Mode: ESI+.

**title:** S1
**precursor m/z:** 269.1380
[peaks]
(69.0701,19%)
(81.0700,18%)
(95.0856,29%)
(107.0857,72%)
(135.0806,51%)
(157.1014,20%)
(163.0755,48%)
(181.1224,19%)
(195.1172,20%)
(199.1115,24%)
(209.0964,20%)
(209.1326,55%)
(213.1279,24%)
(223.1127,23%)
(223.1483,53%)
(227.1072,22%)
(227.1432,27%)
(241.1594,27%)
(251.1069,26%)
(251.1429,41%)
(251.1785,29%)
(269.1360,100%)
Tentative composition C14H21O5+. This scan alone may not settle the call. RT = 17.2 min

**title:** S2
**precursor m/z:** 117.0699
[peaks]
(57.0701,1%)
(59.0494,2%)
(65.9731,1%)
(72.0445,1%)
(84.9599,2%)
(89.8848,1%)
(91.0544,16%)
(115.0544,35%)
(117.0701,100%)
Ion formula C9H9+; adduct and structure open. RT = 17.2 min

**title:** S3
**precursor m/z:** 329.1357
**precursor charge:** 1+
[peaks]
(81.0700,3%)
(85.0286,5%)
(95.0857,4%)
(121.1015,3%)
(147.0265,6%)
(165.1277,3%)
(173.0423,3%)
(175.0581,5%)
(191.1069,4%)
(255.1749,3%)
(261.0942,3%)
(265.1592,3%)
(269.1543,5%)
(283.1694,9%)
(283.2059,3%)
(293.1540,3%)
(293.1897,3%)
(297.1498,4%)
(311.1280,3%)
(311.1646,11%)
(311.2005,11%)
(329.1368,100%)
Tentative composition C17H22NaO5+. This ion alone may not settle the call. (p = 0.84). RT = 17.2 min.
Annotated peaks: 81.0700 C6H9+; 85.0286 C4H5O2+; 95.0857 C7H11+; 121.1015 C9H13+; 147.0265 C3H8NaO5+; 165.1277 C11H17O+; 173.0423 C5H10NaO5+; 175.0581 C5H12NaO5+; 191.1069 C12H15O2+; 329.1368 precursor

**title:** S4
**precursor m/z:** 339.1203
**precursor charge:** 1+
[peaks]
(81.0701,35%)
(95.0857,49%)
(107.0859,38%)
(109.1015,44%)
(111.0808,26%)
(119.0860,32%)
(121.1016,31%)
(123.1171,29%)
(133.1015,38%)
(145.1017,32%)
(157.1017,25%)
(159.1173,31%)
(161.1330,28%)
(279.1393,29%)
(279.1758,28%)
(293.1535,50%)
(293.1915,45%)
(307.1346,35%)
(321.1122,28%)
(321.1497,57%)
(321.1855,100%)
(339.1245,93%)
Low-mass fragments fit 161.1330 C12H17+, 159.1173 C12H15+, 157.1017 C12H13+, 145.1017 C11H13+, 133.1015 C10H13+, 123.1171 C9H15+, 121.1016 C9H13+, 119.0860 C9H11+, 111.0808 C7H11O+, 109.1015 C8H13+, 107.0859 C8H11+, 95.0857 C7H11+, 81.0701 C6H9+. Formula: undetermined. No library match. RT = 17.2 min

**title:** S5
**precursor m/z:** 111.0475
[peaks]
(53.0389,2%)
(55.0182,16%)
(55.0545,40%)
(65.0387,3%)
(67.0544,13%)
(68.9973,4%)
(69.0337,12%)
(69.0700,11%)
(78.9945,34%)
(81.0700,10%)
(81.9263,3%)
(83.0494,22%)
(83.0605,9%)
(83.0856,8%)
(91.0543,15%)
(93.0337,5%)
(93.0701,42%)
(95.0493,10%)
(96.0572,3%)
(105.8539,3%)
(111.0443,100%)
Formula: undetermined. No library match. RT = 17.3 min

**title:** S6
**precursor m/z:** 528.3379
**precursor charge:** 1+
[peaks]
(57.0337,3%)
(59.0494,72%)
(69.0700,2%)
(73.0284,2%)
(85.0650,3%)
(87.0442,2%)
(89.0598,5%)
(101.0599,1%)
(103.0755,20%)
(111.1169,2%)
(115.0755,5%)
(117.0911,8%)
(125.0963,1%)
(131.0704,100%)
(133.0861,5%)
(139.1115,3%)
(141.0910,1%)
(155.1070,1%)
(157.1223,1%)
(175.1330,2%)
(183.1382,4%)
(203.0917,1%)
C24H50NO11+; most likely C24H46O11 as [M+NH4]+. No structure assigned. (p = 0.88). RT = 17.3 min.
Annotated peaks: 59.0494 C3H7O+; 89.0598 C4H9O2+; 103.0755 C5H11O2+; 115.0755 C6H11O2+; 117.0911 C6H13O2+; 131.0704 C6H11O3+; 133.0861 C6H13O3+

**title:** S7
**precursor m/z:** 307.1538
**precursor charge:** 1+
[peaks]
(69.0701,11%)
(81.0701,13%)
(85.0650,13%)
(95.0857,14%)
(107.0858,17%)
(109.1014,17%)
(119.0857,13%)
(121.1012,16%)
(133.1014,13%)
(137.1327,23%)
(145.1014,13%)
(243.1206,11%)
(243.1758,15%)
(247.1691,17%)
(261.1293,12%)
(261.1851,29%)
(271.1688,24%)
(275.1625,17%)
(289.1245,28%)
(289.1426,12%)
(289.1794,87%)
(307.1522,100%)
Losses from the precursor: H2O to 289.1426, C6H10O5 to 145.1014. Low-mass fragments fit 145.1014 C11H13+, 137.1327 C10H17+, 133.1014 C10H13+, 121.1012 C9H13+, 119.0857 C9H11+, 109.1014 C8H13+, 107.0858 C8H11+, 95.0857 C7H11+, 85.0650 C5H9O+, 81.0701 C6H9+, 69.0701 C5H9+. Formula: undetermined. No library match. RT = 17.3 min

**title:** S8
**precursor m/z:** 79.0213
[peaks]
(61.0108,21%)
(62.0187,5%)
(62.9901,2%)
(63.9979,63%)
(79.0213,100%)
C2H6OS, seen as [M+H]+; assigned to Dimethyl sulfoxide, C[S+](C)[O-]. (p = 0.90). RT = 17.3 min.
Annotated peaks: 61.0108 C2H5S+ (H2O lost); 79.0213 precursor
Chance of each structure for C2H6OS [M+H]+: Dimethyl sulfoxide, C[S+](C)[O-] (90%); none of these (10%)

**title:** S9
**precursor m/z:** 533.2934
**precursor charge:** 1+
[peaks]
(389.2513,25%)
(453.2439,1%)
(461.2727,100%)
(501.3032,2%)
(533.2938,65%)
Tentative composition C24H46NaO11+. (p = 0.67). RT = 17.3 min.
Annotated peaks: 389.2513 C18H38NaO7+; 461.2727 C21H42NaO9+ (C3H4O2 lost); 533.2938 precursor

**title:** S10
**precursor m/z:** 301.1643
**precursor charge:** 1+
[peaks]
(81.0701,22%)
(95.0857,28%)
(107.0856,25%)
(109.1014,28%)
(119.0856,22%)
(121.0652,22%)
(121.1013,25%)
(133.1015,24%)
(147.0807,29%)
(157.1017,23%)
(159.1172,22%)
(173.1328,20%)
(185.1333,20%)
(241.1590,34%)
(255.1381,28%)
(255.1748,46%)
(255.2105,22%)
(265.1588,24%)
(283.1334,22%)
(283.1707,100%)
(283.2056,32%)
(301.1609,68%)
Losses from the precursor: C6H12O6 to 121.1013. Low-mass fragments fit 173.1328 C13H17+, 159.1172 C12H15+, 157.1017 C12H13+, 133.1015 C10H13+, 121.1013 C9H13+, 121.0652 C8H9O+, 119.0856 C9H11+, 109.1014 C8H13+, 107.0856 C8H11+, 95.0857 C7H11+, 81.0701 C6H9+. Formula: undetermined. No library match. RT = 17.4 min

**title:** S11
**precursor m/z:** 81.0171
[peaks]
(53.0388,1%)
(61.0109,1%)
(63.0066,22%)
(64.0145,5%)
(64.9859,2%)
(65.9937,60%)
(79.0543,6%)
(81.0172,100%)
Losses from the precursor: H2O to 63.0066. Formula: undetermined. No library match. RT = 17.4 min

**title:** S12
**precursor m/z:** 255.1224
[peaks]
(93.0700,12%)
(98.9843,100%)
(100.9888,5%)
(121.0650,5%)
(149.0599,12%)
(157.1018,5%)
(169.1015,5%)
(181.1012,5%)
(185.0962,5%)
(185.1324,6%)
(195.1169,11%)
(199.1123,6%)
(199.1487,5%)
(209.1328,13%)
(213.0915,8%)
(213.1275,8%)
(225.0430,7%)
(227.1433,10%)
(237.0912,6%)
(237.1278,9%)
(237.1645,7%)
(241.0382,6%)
Tentative composition C13H19O5+. This scan alone may not settle the call. RT = 17.4 min

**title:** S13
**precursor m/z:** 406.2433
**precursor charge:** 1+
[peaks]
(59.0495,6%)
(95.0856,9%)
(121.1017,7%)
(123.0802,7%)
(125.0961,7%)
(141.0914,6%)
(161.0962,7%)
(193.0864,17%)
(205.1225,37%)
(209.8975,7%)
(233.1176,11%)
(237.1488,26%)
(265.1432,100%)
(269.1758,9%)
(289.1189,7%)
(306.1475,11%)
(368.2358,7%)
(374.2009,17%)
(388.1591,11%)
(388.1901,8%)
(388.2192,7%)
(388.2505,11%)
Ion formula C19H36NO8+; adduct and structure open. This scan alone may not settle the call. RT = 17.4 min

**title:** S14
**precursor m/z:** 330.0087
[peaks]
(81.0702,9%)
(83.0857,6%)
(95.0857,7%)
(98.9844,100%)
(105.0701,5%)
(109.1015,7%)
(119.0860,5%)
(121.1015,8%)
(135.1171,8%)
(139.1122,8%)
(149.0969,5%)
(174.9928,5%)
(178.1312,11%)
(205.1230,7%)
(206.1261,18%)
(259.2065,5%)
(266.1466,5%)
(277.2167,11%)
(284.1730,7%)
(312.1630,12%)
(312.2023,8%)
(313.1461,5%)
Low-mass fragments fit 121.1015 C9H13+, 119.0860 C9H11+, 109.1015 C8H13+, 95.0857 C7H11+, 83.0857 C6H11+, 81.0702 C6H9+. Formula: undetermined. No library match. RT = 17.4 min

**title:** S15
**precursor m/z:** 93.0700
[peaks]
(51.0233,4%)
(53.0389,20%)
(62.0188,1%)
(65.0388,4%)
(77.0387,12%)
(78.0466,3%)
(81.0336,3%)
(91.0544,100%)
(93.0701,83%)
Ion formula C7H9+; adduct and structure open. RT = 17.4 min

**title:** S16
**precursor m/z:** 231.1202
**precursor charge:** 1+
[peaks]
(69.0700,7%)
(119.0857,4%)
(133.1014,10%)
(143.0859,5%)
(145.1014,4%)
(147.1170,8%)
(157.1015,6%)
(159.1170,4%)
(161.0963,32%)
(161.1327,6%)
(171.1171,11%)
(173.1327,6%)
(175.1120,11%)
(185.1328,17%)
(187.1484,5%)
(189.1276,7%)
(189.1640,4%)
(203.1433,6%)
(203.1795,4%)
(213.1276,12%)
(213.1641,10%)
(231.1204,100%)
Low-mass fragments fit 173.1327 C13H17+, 171.1171 C13H15+, 159.1170 C12H15+, 157.1015 C12H13+, 147.1170 C11H15+, 145.1014 C11H13+, 143.0859 C11H11+, 133.1014 C10H13+, 119.0857 C9H11+, 69.0700 C5H9+. Formula: undetermined. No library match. RT = 17.5 min

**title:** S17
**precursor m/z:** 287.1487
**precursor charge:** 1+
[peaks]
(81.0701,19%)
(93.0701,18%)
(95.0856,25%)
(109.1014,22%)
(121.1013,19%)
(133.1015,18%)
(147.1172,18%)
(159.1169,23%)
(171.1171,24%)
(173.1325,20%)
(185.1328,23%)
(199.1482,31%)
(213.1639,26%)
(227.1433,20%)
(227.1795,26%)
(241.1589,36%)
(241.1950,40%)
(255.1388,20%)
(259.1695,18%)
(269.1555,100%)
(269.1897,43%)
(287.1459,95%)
Tentative composition C14H23O6+. This ion alone may not settle the call. RT = 17.5 min

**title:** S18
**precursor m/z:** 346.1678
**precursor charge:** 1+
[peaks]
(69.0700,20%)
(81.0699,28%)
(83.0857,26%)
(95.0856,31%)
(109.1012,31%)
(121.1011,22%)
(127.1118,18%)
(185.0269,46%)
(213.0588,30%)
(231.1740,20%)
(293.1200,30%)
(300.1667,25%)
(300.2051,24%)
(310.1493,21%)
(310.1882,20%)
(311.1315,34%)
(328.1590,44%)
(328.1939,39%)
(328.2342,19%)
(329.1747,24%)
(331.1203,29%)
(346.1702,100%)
Tentative composition C16H28NO5S+. (p = 0.59). RT = 17.5 min.
Annotated peaks: 69.0700 C5H9+; 81.0699 C6H9+; 83.0857 C6H11+; 95.0856 C7H11+; 109.1012 C8H13+; 121.1011 C9H13+; 127.1118 C8H15O+; 185.0269 C8H9O3S+; 213.0588 C10H13O3S+; 293.1200 C16H21O3S+ (2 H2O + NH3 lost); 311.1315 C16H23O4S+ (H2O + NH3 lost); 328.1590 C16H26NO4S+ (H2O lost); 346.1702 precursor

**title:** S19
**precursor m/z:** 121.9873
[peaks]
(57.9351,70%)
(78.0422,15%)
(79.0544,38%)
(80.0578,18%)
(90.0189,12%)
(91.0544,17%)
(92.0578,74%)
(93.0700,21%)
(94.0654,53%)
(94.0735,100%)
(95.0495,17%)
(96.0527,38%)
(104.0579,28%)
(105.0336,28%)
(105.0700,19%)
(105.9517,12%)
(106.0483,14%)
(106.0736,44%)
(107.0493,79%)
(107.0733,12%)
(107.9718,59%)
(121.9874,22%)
Reads as inorganic or metal-containing ion. This scan alone may not settle the call. (p = 0.78). RT = 17.5 min

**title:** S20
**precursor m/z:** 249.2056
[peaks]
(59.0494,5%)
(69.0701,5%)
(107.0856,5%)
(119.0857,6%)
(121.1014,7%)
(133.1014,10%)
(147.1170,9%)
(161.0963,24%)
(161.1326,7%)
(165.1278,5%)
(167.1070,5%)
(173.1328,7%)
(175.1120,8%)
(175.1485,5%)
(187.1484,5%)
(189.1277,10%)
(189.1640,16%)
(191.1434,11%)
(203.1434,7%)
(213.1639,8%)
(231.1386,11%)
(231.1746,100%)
Low-mass fragments fit 59.0494 C3H7O+. Formula: undetermined. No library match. RT = 17.5 min

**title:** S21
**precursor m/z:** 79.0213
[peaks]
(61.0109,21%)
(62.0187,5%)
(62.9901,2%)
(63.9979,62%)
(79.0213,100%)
C2H6OS, seen as [M+H]+; assigned to Dimethyl sulfoxide, C[S+](C)[O-]. (p = 0.90). RT = 17.5 min.
Annotated peaks: 61.0109 C2H5S+ (H2O lost); 62.9901 CH3OS+ (CH4 lost); 79.0213 precursor
Chance of each structure for C2H6OS [M+H]+: Dimethyl sulfoxide, C[S+](C)[O-] (90%); none of these (10%)

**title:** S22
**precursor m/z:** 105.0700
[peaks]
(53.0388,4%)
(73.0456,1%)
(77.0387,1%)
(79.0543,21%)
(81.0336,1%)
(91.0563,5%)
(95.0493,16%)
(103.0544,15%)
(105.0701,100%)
Ion formula C8H9+; adduct and structure open. RT = 17.5 min

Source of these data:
MS platform: Q Exactive HF
Material: river surface water
Method: LC-HRMS Q Exactive HF, positive mode
Extract: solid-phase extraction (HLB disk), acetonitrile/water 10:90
Setting: river, Luxembourg monitoring
Dataset: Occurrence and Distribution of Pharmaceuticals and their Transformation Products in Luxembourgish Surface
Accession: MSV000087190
